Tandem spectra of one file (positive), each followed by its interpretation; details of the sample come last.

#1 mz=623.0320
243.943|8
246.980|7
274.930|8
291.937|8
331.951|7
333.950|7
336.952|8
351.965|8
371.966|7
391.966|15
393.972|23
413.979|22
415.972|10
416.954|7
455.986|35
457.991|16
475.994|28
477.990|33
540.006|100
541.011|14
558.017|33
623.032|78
No confident formula. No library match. Observed at 35 s.

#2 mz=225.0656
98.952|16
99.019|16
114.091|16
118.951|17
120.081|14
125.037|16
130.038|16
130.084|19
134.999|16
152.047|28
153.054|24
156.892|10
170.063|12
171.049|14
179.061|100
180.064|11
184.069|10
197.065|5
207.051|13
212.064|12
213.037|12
Likely formula C13H8N2O2 ([M+H]+, ion C13H9N2O2+). Some main peaks are unassigned, so the spectrum may be mixed. Observed at 86 s.

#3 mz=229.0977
115.055|38 [C9H7+ loss of C4H6N2O2]
116.058|14
118.071|8
128.068|7
129.070|9 [C10H9+ loss of C3H4N2O2]
142.063|11
143.079|7
154.064|7 [C11H8N+ loss of C2H5NO2]
155.065|8
156.086|7
157.077|8 [C10H9N2+ loss of C3H4O2]
158.095|7
166.068|11
167.070|7
168.068|10
169.079|12
181.075|7 [C12H9N2+ loss of CH4O2]
182.085|10
183.093|100 [C12H11N2+ loss of CH2O2]
184.096|31
199.041|7
209.067|7
Likely formula C13H12N2O2 ([M+H]+, ion C13H13N2O2+). Confidence 0.81. Observed at 189 s.

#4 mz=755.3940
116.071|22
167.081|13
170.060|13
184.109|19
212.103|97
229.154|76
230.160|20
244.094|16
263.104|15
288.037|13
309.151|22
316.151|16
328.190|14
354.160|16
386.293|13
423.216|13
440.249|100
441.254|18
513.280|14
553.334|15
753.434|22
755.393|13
Small ions: 116.071 C5H10NO2+. No confident formula. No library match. Observed at 210 s.

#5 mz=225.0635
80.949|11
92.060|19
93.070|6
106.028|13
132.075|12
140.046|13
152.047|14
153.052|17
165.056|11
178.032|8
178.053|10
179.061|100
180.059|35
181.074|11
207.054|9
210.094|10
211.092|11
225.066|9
Neutral losses: CO2 to 181.074. Small ions: 93.070 C7H9+. No confident formula. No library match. Observed at 228 s.

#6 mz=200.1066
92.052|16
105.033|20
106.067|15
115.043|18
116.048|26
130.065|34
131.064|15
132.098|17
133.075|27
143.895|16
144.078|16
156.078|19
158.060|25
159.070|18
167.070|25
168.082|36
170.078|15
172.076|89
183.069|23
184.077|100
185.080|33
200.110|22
Neutral losses: C2H4 to 172.076, C3H6 to 158.060. No confident formula. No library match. Observed at 230 s.

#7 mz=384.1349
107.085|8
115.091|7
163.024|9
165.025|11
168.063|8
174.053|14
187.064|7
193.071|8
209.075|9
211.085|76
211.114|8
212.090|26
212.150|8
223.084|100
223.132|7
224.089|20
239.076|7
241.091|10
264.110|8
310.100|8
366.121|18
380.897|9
No confident formula. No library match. Observed at 237 s.

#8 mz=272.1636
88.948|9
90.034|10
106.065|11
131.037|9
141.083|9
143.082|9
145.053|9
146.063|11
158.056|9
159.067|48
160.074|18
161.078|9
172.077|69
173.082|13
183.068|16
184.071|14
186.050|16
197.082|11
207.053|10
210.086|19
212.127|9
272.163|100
Likely formula C17H21NO2 ([M+H]+, ion C17H22NO2+). Observed at 290 s.

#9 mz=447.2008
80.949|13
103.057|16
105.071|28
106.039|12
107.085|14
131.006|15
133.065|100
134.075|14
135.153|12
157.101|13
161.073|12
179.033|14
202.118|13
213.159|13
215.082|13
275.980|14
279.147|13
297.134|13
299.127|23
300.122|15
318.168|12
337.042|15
Ion formula probably C24H31O8+. Some main peaks are unassigned, so the spectrum may be mixed. Observed at 322 s.

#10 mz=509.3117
143.090|14
149.055|13
191.150|12 [C10H20N2Na+]
192.996|13
230.925|15
244.169|35
245.120|14
265.832|12
266.151|100 [C16H21NNaO+]
267.110|12 [C14H16N2NaO2+]
267.154|37
267.176|14 [C19H23O+]
268.170|90 [C18H22NO+]
268.202|16 [C17H27NNa+]
269.169|15
274.124|13 [C19H16NO+]
280.111|13
283.126|13
284.164|13
333.050|12
450.165|12
495.123|14
Ion formula probably C32H42N2NaO2+. Another ion of the same compound would help confirm this. Confidence 0.71. Observed at 324 s.

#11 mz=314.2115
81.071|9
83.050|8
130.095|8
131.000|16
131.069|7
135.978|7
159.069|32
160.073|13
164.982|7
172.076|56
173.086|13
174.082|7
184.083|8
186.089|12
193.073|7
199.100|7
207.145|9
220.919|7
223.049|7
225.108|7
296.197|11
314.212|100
Likely formula C20H27NO2 ([M+H]+, ion C20H28NO2+). Observed at 330 s.

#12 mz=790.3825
79.055|12 [C6H7+]
91.054|12 [C7H7+]
95.054|15
105.069|71 [C8H9+]
106.071|13
121.067|26
147.064|15 [C6H11O4+]
151.005|12
163.065|16
169.051|12 [C8H9O4+]
213.159|15
267.121|54 [C14H19O5+]
281.103|23 [C14H17O6+]
283.106|14
294.770|13
387.181|79 [C22H27O6+]
388.186|20
390.199|13 [C14H32NO11+]
409.163|100 [C24H25O6+]
409.254|13 [C30H33O+]
481.908|14
554.669|13
Ion formula probably C44H56NO12+. Another ion of the same compound would help confirm this. Confidence 0.67. Observed at 338 s.

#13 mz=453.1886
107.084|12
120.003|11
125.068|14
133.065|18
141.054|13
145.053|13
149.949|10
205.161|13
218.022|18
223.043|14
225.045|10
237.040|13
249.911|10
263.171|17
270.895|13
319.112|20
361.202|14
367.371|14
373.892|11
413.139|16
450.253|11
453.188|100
Ion formula probably C24H30NaO7+. This scan alone may not settle the call. Observed at 348 s.

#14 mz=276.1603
98.085|12
130.063|12
144.044|15 [C9H6NO+ loss of C7H16O2]
158.059|21 [C10H8NO+ loss of C6H14O2]
159.068|100
160.072|22
162.056|33 [C9H8NO2+ loss of C7H14O]
172.078|38
173.085|12
175.063|32
176.069|12
186.092|62 [C12H12NO+ loss of C4H10O2]
187.095|18
188.067|28
189.074|11
191.059|11
200.102|16
202.084|11
246.189|11
251.122|13
256.171|12
274.187|32
Likely formula C16H21NO3 ([M+H]+, ion C16H22NO3+). Confidence 0.83. Observed at 358 s.

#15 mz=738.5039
115.036|10
123.115|11
149.014|10
164.928|11
175.877|11
184.074|24
205.031|12
215.272|11
282.739|14
313.294|11
323.300|10
333.936|11
371.222|11
437.194|100
438.201|54 [C22H33NO6P+]
438.514|12
439.201|18
485.147|11
643.017|13
644.010|14
671.374|11
738.511|46 [precursor]
Ion formula probably C41H73NO8P+. Observed at 369 s.

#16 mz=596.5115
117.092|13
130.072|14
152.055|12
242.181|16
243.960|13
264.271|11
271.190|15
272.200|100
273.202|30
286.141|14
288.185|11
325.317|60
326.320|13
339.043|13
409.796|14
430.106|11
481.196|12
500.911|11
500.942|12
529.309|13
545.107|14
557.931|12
No confident formula. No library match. Observed at 380 s.

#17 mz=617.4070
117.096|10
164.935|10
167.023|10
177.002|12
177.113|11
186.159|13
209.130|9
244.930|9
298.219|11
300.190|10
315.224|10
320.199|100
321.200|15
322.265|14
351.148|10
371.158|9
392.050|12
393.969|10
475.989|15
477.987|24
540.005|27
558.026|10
Tentatively CCCCCCCCC=CCc1cc(=O)c2ccccc2[nH]1 or a related isomer (C20H27NO, [2M+Na]+). Another ion of the same compound would help confirm this. Confidence 0.55. Observed at 395 s.

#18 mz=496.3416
125.003|13
151.010|10
157.092|11
169.167|13
184.074|100 [C5H15NO4P+]
185.991|11
195.134|14
207.117|10 [C16H15+]
211.087|12
213.008|11
217.130|10
239.987|11
248.180|14
324.249|13
327.288|15 [C20H39O3+ loss of C4H12NO4P]
372.168|13
374.319|13
428.974|15
437.002|10
437.148|11
444.326|13
462.222|10
Ion formula probably C24H51NO7P+. Confidence 0.74. Observed at 398 s.

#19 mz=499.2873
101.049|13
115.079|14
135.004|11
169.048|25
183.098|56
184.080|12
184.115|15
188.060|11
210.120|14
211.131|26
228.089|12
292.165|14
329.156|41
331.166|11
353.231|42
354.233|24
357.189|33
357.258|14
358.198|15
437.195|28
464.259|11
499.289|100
Ion formula probably C24H44NaO9+. Observed at 400 s.

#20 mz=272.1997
123.027|7
127.059|7
146.060|8 [C9H8NO+ loss of C9H18]
147.067|12
159.068|100
161.075|7
170.086|7
172.075|41 [C11H10NO+ loss of C7H16]
173.081|7
174.057|6
175.064|44
181.076|7
184.073|7
186.052|12
186.080|7
187.058|7
188.072|7
198.097|9
202.084|6
230.161|6
270.179|6
272.200|79 [precursor]
Tentatively 2-Nonylquinolin-4(1h)-One, CCCCCCCCCc1cc(=O)c2ccccc2[nH]1 or a related isomer (C18H25NO, [M+H]+). Confidence 0.66. Observed at 405 s.
Candidates for C18H25NO [M+H]+, with the chance of each: 31% 2-Nonylquinolin-4(1h)-One, CCCCCCCCCc1cc(=O)c2ccccc2[nH]1 | 69% other

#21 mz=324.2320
84.944|6
88.080|6
95.083|17
109.100|11 [C8H13+]
130.122|6 [C7H16NO+ loss of C15H14]
159.068|100
160.070|6
172.075|47 [C11H10NO+ loss of C11H20]
173.081|29
174.082|8
185.080|7
186.091|12 [C12H12NO+ loss of C10H18]
196.075|7 [C13H10NO+ loss of C9H20]
198.090|21 [C13H12NO+ loss of C9H18]
199.105|8
214.120|9
226.132|8
239.236|11
256.263|16
310.310|66
310.373|7
324.234|52 [precursor]
Ion formula probably C22H30NO+. Confidence 0.80. Observed at 409 s.

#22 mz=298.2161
79.054|12 [C6H7+]
97.102|13 [C7H13+]
105.040|14
131.004|12
159.069|100
160.040|15
160.073|22
168.083|12
172.075|89 [C11H10NO+ loss of C9H18]
173.085|25
174.091|13 [C11H12NO+ loss of C9H16]
175.064|14
184.074|11
185.083|12
188.065|11
198.089|17
199.097|17
200.105|14
202.081|14
238.084|12
261.088|12
298.217|68 [precursor]
Likely formula C20H27NO ([M+H]+, ion C20H28NO+). Confidence 0.77. Observed at 415 s.

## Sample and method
Study organism: Homo sapiens
Instrument: maXis
Preparation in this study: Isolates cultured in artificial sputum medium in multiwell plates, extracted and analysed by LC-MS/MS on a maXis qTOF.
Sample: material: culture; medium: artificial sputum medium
Dataset: CF Strains ASM Media
